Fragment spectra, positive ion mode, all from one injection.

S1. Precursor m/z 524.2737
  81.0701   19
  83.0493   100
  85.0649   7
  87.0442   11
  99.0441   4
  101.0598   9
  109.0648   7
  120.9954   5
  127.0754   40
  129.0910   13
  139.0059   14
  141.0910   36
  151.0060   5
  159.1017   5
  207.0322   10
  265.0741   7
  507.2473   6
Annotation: Best ion formula, uncertain: C20H46NO12S+. Confidence 0.88. tR 4.1 min.
Annotated peaks: 507.2473: C20H43O12S+ (NH3 lost) | 265.0741: C10H17O6S+ | 207.0322: C7H11O5S+ | 159.1017: C8H15O3+ | 151.0060: C4H7O4S+ | 141.0910: C8H13O2+ | 139.0059: C3H7O4S+ | 129.0910: C7H13O2+ | 127.0754: C7H11O2+ | 120.9954: C3H5O3S+ | 109.0648: C7H9O+ | 101.0598: C5H9O2+ | 99.0441: C5H7O2+ | 87.0442: C4H7O2+ | 85.0649: C5H9O+ | 83.0493: C5H7O+ | 81.0701: C6H9+

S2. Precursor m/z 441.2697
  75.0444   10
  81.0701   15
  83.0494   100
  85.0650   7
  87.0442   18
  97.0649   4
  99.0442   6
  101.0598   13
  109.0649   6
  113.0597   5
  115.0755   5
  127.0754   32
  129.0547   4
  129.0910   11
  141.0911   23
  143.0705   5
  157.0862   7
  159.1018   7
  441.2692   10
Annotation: Ion C20H41O10+, likely [M+H]+ of C20H40O10; structure open. Confidence 0.88. tR 4.5 min.
Annotated peaks: 441.2692: C20H41O10+ (precursor) | 159.1018: C8H15O3+ | 157.0862: C8H13O3+ | 143.0705: C7H11O3+ | 141.0911: C8H13O2+ | 129.0910: C7H13O2+ | 129.0547: C6H9O3+ | 127.0754: C7H11O2+ | 115.0755: C6H11O2+ | 113.0597: C6H9O2+ | 109.0649: C7H9O+ | 101.0598: C5H9O2+ | 99.0442: C5H7O2+ | 97.0649: C6H9O+ | 87.0442: C4H7O2+ | 85.0650: C5H9O+ | 83.0494: C5H7O+ | 81.0701: C6H9+ | 75.0444: C3H7O2+

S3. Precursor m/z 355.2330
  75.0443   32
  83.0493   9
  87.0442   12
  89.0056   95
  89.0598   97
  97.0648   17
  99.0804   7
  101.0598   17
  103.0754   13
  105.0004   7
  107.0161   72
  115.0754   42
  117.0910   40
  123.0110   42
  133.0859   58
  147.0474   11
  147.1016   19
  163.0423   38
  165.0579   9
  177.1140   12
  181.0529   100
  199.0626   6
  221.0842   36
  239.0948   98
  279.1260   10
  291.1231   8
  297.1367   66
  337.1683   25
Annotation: Best ion formula, uncertain: C16H35O8+. tR 4.3 min.

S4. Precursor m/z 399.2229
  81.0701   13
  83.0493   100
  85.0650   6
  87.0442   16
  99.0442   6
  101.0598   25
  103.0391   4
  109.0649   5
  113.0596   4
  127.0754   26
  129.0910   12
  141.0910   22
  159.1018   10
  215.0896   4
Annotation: Ion C17H35O10+, likely [M+H]+ of C17H34O10; structure open. Confidence 0.82. tR 4.1 min.
Annotated peaks: 159.1018: C8H15O3+ | 141.0910: C8H13O2+ | 129.0910: C7H13O2+ | 127.0754: C7H11O2+ | 113.0596: C6H9O2+ | 109.0649: C7H9O+ | 103.0391: C4H7O3+ | 101.0598: C5H9O2+ | 99.0442: C5H7O2+ | 87.0442: C4H7O2+ | 85.0650: C5H9O+ | 83.0493: C5H7O+ | 81.0701: C6H9+

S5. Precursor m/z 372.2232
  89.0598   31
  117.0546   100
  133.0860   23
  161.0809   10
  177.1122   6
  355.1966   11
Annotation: [M+NH4]+ of C15H30O9, probably COC(=O)COCCOCCOCCOCCOCCOCCO. Class: Carboxylic acids and derivatives. Confidence 0.73. tR 4.1 min.
Annotated peaks: 355.1966: C15H31O9+ (NH3 lost) | 177.1122: C8H17O4+ from *CCOCCOCCOCCO | 161.0809: C7H13O4+ | 133.0860: C6H13O3+ from *CCOCCOCCO | 117.0546: C5H9O3+ | 89.0598: C4H9O2+ from *CCOCCO
Possible structures for C15H30O9 [M+NH4]+ (probability): COC(=O)COCCOCCOCCOCCOCCOCCO (73%) | O=C(O)CCOCCOCCOCCOCCOCCOCCO (5%) | none of these (22%)

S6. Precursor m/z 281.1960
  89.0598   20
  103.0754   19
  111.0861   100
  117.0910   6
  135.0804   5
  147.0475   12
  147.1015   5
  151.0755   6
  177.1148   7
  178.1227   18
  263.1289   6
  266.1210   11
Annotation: Ion C13H29O6+, likely [M+H]+ of C13H28O6; structure open. Much of the strong signal is not assigned to this ion. tR 4.2 min.

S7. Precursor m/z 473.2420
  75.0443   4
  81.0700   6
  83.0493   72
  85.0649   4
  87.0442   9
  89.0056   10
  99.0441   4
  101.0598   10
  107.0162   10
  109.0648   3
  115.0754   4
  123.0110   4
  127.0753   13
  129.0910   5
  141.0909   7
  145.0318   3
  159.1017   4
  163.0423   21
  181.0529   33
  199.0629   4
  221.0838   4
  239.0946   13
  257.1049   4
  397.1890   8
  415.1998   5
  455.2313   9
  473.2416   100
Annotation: Mass differences fit H2O to 455.2313. Low-mass fragments fit 159.1017 C8H15O3+, 141.0909 C8H13O2+, 129.0910 C7H13O2+, 127.0753 C7H11O2+, 115.0754 C6H11O2+, 101.0598 C5H9O2+, 99.0441 C5H7O2+, 87.0442 C4H7O2+, 85.0649 C5H9O+, 83.0493 C5H7O+, 81.0700 C6H9+, 75.0443 C3H7O2+. Formula candidates: C20H41O10S+ 0.24. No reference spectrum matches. tR 4.2 min.

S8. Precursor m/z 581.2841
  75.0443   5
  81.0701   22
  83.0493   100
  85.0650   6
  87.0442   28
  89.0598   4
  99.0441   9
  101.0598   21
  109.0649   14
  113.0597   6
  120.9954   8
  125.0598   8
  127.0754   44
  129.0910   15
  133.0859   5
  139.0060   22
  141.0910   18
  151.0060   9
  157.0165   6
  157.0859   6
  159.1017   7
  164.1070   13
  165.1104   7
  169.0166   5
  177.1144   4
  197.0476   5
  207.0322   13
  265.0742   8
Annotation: Low-mass fragments fit 164.1070 C10H14NO+, 159.1017 C8H15O3+, 157.0859 C8H13O3+, 141.0910 C8H13O2+, 129.0910 C7H13O2+, 127.0754 C7H11O2+, 125.0598 C7H9O2+, 113.0597 C6H9O2+, 109.0649 C7H9O+, 101.0598 C5H9O2+, 99.0441 C5H7O2+, 87.0442 C4H7O2+, 85.0650 C5H9O+, 83.0493 C5H7O+, 81.0701 C6H9+. Formula: undetermined. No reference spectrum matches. tR 4.2 min.

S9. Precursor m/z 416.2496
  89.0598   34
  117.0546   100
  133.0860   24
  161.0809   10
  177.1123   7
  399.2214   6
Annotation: Tentatively COC(=O)COCCOCCOCCOCCOCCOCCOCCO or a related isomer (C17H34O10, [M+NH4]+). Class: Carboxylic acids and derivatives. Confidence 0.52. tR 4.4 min.
Annotated peaks: 399.2214: C17H35O10+ (NH3 lost) | 177.1123: C8H17O4+ | 161.0809: C7H13O4+ | 133.0860: C6H13O3+ | 117.0546: C5H9O3+ | 89.0598: C4H9O2+
Possible structures for C17H34O10 [M+NH4]+ (probability): COC(=O)COCCOCCOCCOCCOCCOCCOCCO (38%) | none of these (62%)

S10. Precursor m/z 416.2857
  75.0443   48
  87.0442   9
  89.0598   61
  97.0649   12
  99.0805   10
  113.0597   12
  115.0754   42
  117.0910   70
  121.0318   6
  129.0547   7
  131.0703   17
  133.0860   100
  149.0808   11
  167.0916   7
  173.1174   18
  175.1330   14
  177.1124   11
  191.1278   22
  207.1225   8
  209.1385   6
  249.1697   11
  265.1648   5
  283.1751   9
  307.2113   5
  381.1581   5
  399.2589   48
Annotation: Ion C18H42NO9+, likely [M+NH4]+ of C18H38O9; structure open. A better scan would help confirm this. Confidence 0.93. tR 4.6 min.
Annotated peaks: 399.2589: C18H39O9+ (NH3 lost) | 307.2113: C15H31O6+ | 283.1751: C12H27O7+ | 209.1385: C9H21O5+ | 207.1225: C9H19O5+ | 191.1278: C9H19O4+ | 177.1124: C8H17O4+ | 175.1330: C9H19O3+ | 173.1174: C9H17O3+ | 167.0916: C6H15O5+ | 149.0808: C6H13O4+ | 133.0860: C6H13O3+ | 131.0703: C6H11O3+ | 129.0547: C6H9O3+ | 117.0910: C6H13O2+ | 115.0754: C6H11O2+ | 113.0597: C6H9O2+ | 99.0805: C6H11O+ | 97.0649: C6H9O+ | 89.0598: C4H9O2+ | 87.0442: C4H7O2+ | 75.0443: C3H7O2+

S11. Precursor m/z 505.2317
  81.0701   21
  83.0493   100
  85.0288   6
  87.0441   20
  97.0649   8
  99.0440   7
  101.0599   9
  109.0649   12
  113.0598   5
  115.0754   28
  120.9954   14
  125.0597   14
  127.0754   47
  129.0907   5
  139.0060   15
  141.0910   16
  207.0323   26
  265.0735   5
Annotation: Low-mass fragments fit 141.0910 C8H13O2+, 127.0754 C7H11O2+, 125.0597 C7H9O2+, 115.0754 C6H11O2+, 109.0649 C7H9O+, 101.0599 C5H9O2+, 99.0440 C5H7O2+, 97.0649 C6H9O+, 87.0441 C4H7O2+, 85.0288 C4H5O2+, 83.0493 C5H7O+, 81.0701 C6H9+. Formula: undetermined. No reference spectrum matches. tR 4.2 min.

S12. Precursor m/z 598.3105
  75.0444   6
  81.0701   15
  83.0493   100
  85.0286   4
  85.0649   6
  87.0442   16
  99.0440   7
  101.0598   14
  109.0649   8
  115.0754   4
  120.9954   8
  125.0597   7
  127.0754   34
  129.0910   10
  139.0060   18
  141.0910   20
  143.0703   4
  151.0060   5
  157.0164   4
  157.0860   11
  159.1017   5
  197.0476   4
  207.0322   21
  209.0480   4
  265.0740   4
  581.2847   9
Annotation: Low-mass fragments fit 157.0860 C8H13O3+, 141.0910 C8H13O2+, 129.0910 C7H13O2+, 127.0754 C7H11O2+, 125.0597 C7H9O2+, 109.0649 C7H9O+, 101.0598 C5H9O2+, 99.0440 C5H7O2+, 87.0442 C4H7O2+, 85.0649 C5H9O+, 83.0493 C5H7O+, 81.0701 C6H9+, 75.0444 C3H7O2+. Formula: undetermined. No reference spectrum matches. tR 4.2 min.

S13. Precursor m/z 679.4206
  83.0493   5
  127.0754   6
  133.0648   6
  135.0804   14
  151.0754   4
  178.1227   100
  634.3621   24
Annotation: Mass differences fit C2H7N to 634.3621. Low-mass fragments fit 135.0804 C9H11O+, 127.0754 C7H11O2+, 83.0493 C5H7O+. Formula: undetermined. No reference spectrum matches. tR 4.3 min.

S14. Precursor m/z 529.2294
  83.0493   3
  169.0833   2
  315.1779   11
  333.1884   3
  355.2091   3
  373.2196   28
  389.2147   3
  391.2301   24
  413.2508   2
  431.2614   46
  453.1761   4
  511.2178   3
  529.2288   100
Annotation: Best ion formula, uncertain: C20H42NaO12S+. Another ion of the same compound would help confirm this. Confidence 0.87. tR 4.2 min.
Annotated peaks: 529.2288: C20H42NaO12S+ (precursor) | 511.2178: C20H40NaO11S+ (H2O lost) | 453.1761: C17H34NaO10S+ (C3H8O2 lost) | 431.2614: C20H40NaO8+ (H2O4S lost) | 391.2301: C17H36NaO8+ | 389.2147: C17H34NaO8+ | 373.2196: C17H34NaO7+ | 333.1884: C14H30NaO7+ | 315.1779: C14H28NaO6+ | 169.0833: C7H14NaO3+ | 83.0493: C5H7O+

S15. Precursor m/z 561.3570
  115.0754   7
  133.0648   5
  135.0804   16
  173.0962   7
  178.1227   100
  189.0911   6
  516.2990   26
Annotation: Mass differences fit C2H7N to 516.2990. Low-mass fragments fit 135.0804 C9H11O+, 115.0754 C6H11O2+. Formula candidates: C28H53N2O7S+ 0.10. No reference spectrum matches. tR 4.2 min.

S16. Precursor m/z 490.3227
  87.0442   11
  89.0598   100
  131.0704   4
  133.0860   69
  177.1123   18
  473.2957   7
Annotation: [M+NH4]+ of C21H44O11, probably COCCOCCOCCOCCOCCOCCOCCOCCOCCOCCO. Class: Organooxygen compounds. Confidence 0.73. tR 4.5 min.
Annotated peaks: 473.2957: C21H45O11+ (NH3 lost) | 177.1123: C8H17O4+ | 133.0860: C6H13O3+ | 131.0704: C6H11O3+ | 89.0598: C4H9O2+ | 87.0442: C4H7O2+
Possible structures for C21H44O11 [M+NH4]+ (probability): COCCOCCOCCOCCOCCOCCOCCOCCOCCOCCO (73%) | none of these (27%)

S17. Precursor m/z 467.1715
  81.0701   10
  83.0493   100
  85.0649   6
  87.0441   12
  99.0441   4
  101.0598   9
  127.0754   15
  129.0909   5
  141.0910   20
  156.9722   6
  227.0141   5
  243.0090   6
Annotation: Low-mass fragments fit 141.0910 C8H13O2+, 127.0754 C7H11O2+, 101.0598 C5H9O2+, 87.0441 C4H7O2+, 85.0649 C5H9O+, 83.0493 C5H7O+, 81.0701 C6H9+. Formula candidates: C21H32NaO8S+ 0.14. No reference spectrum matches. tR 4.2 min.

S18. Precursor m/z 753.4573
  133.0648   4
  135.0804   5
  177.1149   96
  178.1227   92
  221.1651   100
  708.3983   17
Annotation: Mass differences fit C2H7N to 708.3983. Low-mass fragments fit 135.0804 C9H11O+. Formula: undetermined. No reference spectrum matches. tR 4.3 min.

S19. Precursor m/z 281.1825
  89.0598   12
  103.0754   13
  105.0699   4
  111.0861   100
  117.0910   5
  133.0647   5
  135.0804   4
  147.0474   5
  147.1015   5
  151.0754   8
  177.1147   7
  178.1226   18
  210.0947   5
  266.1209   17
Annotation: Low-mass fragments fit 117.0910 C6H13O2+, 103.0754 C5H11O2+, 89.0598 C4H9O2+. Formula: undetermined. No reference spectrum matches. tR 4.2 min.

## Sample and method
Source given for the study: environmental samples
Instrument: Q Exactive
Preparation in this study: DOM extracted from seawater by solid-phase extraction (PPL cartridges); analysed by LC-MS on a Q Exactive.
Setting: coral reef
Extract: solid-phase extraction (PPL)
Material: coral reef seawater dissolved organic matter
Method: Q Exactive LC-MS
Data set: DOM - Curacao Coral Reef
Repository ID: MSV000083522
